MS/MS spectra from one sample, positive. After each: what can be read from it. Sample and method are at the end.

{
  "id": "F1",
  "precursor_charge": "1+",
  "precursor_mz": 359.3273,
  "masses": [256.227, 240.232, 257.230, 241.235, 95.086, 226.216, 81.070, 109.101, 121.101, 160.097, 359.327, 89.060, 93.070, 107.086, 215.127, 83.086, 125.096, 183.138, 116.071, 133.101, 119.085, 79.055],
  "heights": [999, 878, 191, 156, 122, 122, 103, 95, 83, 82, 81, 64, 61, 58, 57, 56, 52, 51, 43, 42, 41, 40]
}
[M]+ of C20H43N2O3; a weak lead is CCCCCCCCCCCC(=O)NCCC[N+](C)(C)CC(O)CO or something close to it. A better scan would help confirm this. (p = 0.68). RT 4.2 min.
Possible structures for C20H43N2O3 [M]+ (probability): CCCCCCCCCCCC(=O)NCCC[N+](C)(C)CC(O)CO 0.68 | other 0.32

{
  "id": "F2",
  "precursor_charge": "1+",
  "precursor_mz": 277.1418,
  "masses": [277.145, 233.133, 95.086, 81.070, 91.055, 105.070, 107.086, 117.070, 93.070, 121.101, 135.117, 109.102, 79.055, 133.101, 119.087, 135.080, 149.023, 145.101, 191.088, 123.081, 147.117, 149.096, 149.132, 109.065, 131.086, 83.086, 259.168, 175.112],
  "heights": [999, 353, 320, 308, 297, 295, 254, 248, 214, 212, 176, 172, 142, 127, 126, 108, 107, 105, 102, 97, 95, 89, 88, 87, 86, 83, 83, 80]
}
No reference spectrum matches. Formula: undetermined. Neutral losses: C5H8O4 to 145.101, C6H10O4 to 131.086. By mass alone: 121.101 C9H13+, 117.070 C9H9+, 107.086 C8H11+, 105.070 C8H9+, 95.086 C7H11+, 93.070 C7H9+, 91.055 C7H7+, 81.070 C6H9+. RT 4.2 min.

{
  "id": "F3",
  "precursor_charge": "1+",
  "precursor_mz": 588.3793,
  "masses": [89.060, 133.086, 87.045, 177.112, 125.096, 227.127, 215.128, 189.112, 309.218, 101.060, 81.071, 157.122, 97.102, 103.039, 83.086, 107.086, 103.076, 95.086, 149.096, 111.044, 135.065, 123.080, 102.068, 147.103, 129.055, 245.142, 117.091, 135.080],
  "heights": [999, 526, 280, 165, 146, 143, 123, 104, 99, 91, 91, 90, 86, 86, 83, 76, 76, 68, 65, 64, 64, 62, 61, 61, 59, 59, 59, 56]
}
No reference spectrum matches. Formula: undetermined. By mass alone: 107.086 C8H11+, 103.039 C4H7O3+, 101.060 C5H9O2+, 97.102 C7H13+, 89.060 C4H9O2+, 87.045 C4H7O2+, 83.086 C6H11+, 81.071 C6H9+. RT 4.3 min.

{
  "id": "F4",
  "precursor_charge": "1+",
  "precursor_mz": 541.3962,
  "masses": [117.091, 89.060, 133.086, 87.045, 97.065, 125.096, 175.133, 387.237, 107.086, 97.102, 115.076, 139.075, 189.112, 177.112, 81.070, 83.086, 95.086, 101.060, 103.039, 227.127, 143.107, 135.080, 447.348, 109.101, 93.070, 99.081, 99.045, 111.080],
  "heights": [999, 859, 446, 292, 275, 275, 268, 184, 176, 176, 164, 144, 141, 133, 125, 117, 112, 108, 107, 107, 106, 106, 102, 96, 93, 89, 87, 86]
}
Peaks explained: 117.091 C6H13O2+, 89.060 C4H9O2+. [M+H]+ of C27H56O10; a weak lead is PPG (9), CC(O)COC(C)COC(C)COC(C)COC(C)COC(C)COC(C)COC(C)COC(C)CO or something close to it. (p = 0.66). RT 4.2 min.
Possible structures for C27H56O10 [M+H]+ (probability): PPG (9), CC(O)COC(C)COC(C)COC(C)COC(C)COC(C)COC(C)COC(C)COC(C)CO 0.33 | other 0.67

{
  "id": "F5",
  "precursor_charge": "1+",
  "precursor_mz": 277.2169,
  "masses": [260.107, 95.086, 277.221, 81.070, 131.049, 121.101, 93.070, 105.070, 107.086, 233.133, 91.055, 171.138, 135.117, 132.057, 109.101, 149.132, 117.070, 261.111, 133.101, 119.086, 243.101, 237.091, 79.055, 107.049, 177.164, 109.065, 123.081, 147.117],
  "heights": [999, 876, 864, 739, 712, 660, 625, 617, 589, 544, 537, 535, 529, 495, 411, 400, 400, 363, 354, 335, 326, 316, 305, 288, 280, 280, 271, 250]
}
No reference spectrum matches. Formula: undetermined. By mass alone: 135.117 C10H15+, 121.101 C9H13+, 107.086 C8H11+, 105.070 C8H9+, 95.086 C7H11+, 93.070 C7H9+, 91.055 C7H7+, 81.070 C6H9+. RT 4.3 min.

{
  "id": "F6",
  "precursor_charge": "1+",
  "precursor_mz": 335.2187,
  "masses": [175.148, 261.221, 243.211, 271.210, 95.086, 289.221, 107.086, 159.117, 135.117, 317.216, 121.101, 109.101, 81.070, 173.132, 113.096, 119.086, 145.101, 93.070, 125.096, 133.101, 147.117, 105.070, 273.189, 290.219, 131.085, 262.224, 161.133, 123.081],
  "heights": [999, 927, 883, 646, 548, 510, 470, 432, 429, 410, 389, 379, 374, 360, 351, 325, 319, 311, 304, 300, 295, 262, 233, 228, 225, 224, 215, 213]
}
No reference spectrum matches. Formula: undetermined. By mass alone: 135.117 C10H15+, 121.101 C9H13+, 119.086 C9H11+, 113.096 C7H13O+, 109.101 C8H13+, 107.086 C8H11+, 95.086 C7H11+, 81.070 C6H9+. RT 4.3 min.

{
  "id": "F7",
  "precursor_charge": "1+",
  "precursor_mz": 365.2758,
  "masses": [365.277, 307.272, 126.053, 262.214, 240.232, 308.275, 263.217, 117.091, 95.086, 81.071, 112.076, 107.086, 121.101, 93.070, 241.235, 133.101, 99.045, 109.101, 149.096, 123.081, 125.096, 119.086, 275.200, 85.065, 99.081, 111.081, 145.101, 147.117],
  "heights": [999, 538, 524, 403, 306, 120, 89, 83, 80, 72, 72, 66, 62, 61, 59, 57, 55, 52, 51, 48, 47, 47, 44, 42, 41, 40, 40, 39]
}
[M+Na]+ of C19H38N2O3; probably Lauramidopropyl betaine, CCCCCCCCCCCC(=O)NCCC[N+](C)(C)CC(=O)[O-] or a near isomer. (p = 0.82). RT 4.3 min.
Possible structures for C19H38N2O3 [M+Na]+ (probability): Lauramidopropyl betaine, CCCCCCCCCCCC(=O)NCCC[N+](C)(C)CC(=O)[O-] 0.82 | other 0.18

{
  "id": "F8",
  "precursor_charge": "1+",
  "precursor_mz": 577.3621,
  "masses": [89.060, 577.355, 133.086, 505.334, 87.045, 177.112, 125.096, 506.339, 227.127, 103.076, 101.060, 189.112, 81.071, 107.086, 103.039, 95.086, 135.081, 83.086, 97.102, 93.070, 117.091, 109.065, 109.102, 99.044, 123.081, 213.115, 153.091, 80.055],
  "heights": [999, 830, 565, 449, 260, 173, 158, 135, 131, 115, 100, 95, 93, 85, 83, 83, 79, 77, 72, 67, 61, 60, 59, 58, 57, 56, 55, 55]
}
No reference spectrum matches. Formula: undetermined. By mass alone: 107.086 C8H11+, 103.076 C5H11O2+, 103.039 C4H7O3+, 101.060 C5H9O2+, 95.086 C7H11+, 89.060 C4H9O2+, 87.045 C4H7O2+, 81.071 C6H9+. RT 4.3 min.

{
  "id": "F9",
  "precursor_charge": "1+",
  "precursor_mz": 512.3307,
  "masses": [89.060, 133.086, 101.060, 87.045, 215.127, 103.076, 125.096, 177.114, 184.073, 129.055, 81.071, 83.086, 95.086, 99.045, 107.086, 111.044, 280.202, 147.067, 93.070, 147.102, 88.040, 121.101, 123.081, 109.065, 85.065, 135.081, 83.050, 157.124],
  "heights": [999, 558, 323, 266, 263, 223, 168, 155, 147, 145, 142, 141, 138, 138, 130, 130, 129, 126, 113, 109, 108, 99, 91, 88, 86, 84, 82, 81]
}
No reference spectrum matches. Formula: undetermined. By mass alone: 103.076 C5H11O2+, 101.060 C5H9O2+, 99.045 C5H7O2+, 95.086 C7H11+, 89.060 C4H9O2+, 87.045 C4H7O2+, 83.086 C6H11+, 81.071 C6H9+. RT 4.3 min.

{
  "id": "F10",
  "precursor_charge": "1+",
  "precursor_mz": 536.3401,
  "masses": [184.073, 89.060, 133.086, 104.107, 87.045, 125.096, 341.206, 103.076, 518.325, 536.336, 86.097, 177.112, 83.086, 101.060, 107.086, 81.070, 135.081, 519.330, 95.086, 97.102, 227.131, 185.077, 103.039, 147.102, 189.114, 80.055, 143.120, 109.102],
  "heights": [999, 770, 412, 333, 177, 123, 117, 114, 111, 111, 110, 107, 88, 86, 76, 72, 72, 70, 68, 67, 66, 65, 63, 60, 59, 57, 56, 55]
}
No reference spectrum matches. Formula: undetermined. By mass alone: 107.086 C8H11+, 104.107 C5H14NO+, 103.076 C5H11O2+, 101.060 C5H9O2+, 89.060 C4H9O2+, 87.045 C4H7O2+, 86.097 C5H12N+, 83.086 C6H11+. RT 4.3 min.

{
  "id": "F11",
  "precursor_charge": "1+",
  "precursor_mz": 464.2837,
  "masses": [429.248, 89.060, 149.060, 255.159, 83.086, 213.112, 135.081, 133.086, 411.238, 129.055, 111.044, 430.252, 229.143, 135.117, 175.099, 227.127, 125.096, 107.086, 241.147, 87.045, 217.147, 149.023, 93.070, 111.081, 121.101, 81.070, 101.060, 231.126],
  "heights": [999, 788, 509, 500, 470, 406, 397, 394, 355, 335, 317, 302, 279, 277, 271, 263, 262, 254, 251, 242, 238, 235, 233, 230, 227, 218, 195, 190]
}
Tentative composition C22H42NO9+. A better scan would help confirm this. (p = 0.82). RT 4.3 min.

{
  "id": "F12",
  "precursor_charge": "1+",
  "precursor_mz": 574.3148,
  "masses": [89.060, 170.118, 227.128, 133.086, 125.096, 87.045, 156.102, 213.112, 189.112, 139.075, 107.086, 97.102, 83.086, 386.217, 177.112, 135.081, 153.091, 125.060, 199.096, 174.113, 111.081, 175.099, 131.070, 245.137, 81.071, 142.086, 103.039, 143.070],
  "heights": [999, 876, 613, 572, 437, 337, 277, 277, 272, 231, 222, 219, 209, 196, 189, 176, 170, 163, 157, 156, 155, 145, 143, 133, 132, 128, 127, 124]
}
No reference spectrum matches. Ranked ion formulas (unconfirmed): C28H49NO9P+ 0.55. Top candidate: [M+H]+ of C28H48NO9P. Under C28H49NO9P+: assigned ions: 170.118 C9H16NO2+, 89.060 C4H9O2+. RT 4.3 min.

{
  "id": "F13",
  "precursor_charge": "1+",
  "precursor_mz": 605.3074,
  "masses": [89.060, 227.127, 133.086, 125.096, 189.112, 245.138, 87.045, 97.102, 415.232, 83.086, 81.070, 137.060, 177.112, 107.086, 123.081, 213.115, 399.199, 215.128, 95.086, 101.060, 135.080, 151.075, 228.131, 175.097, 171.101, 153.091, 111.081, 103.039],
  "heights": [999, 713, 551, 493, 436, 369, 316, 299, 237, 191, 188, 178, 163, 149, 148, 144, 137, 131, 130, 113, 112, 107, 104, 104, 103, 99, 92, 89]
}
Tentative composition C29H47O13+. What was isolated is the M+2 isotope of that ion. (p = 0.55). RT 4.3 min.

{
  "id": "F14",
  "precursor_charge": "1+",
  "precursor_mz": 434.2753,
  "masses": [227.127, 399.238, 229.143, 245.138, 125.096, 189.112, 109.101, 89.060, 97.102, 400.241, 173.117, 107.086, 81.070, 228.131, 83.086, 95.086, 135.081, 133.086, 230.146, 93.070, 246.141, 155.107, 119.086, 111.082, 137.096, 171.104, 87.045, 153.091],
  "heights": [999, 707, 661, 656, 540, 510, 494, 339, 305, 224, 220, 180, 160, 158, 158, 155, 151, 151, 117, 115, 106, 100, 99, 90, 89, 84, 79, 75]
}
Ion C21H40NO8+, likely [M+NH4]+ of C21H36O8; structure open. (p = 0.98). RT 4.3 min.

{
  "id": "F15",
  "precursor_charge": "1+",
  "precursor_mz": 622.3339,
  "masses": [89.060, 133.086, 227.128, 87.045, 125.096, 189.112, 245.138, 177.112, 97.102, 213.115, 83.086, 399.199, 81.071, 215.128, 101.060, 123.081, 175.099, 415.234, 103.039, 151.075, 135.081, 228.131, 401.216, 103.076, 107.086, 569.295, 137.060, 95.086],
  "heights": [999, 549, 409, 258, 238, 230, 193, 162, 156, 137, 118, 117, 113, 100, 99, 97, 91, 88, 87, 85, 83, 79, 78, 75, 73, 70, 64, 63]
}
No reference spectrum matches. Formula: undetermined. By mass alone: 103.076 C5H11O2+, 103.039 C4H7O3+, 101.060 C5H9O2+, 97.102 C7H13+, 89.060 C4H9O2+, 87.045 C4H7O2+, 83.086 C6H11+, 81.071 C6H9+. RT 4.3 min.

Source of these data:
Listed for the study as a whole: Homo sapiens, environmental samples
Instrument: Orbitrap (Q-Exactive)
Study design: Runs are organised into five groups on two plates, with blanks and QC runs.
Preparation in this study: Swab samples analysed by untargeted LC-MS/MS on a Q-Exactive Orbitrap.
Material: swab
Repository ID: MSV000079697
